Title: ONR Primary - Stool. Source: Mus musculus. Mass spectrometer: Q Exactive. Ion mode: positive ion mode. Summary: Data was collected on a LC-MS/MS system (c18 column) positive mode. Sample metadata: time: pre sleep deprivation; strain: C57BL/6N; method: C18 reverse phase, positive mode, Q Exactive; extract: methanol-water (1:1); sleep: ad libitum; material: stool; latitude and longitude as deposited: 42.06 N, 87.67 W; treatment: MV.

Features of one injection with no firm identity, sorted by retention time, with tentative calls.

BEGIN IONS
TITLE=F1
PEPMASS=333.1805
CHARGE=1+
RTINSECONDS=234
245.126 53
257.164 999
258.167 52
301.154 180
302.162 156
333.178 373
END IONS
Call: Best ion formula, uncertain: C18H25N2O4+. Estimated probability 0.77.
Peaks: 257.164 C16H21N2O+ (C2H4O3 lost) | 301.154 C17H21N2O3+ (CH4O lost) | 302.162 C17H22N2O3+• | 333.178 C18H25N2O4+ precursor

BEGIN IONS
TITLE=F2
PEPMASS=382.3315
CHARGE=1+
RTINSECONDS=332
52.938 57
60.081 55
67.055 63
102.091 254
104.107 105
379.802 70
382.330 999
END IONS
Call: Best ion formula, uncertain: C23H44NO3+. Estimated probability 0.61.
Peaks: 60.081 C3H10N+ | 67.055 C5H7+ | 102.091 C5H12NO+ | 104.107 C5H14NO+ | 382.330 C23H44NO3+ precursor
Candidates for C23H44NO3 [M]+, with the chance of each: CCCCCC=CCC=CCCCCCCCC(=O)OOCC[N+](C)(C)C (in silico) (0.10) | not listed (0.90)

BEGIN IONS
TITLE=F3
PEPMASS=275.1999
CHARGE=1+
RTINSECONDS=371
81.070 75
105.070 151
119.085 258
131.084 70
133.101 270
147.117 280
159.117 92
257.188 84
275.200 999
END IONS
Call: The ion is C18H27O2+. A better scan would help confirm this. Estimated probability 0.95.
Peaks: 81.070 C6H9+ | 105.070 C8H9+ | 119.085 C9H11+ | 133.101 C10H13+ | 147.117 C11H15+ | 159.117 C12H15+ | 275.200 C18H27O2+ precursor

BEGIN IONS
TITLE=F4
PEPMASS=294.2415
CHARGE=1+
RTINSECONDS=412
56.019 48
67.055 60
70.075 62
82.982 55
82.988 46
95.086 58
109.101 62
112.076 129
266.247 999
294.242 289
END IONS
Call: Best ion formula, uncertain: C18H32NO2+. Estimated probability 0.70.
Peaks: 67.055 C5H7+ | 95.086 C7H11+ | 109.101 C8H13+ | 112.076 C6H10NO+ | 266.247 C17H32NO+ (CO lost) | 294.242 C18H32NO2+ precursor
Candidates for C18H33NO3 [M+H-H2O]+, with the chance of each: 1-dodecanoylpiperidine-3-carboxylic acid, CCCCCCCCCCCC(=O)N1CCCC(C(=O)O)C1 (0.17) | not listed (0.83)
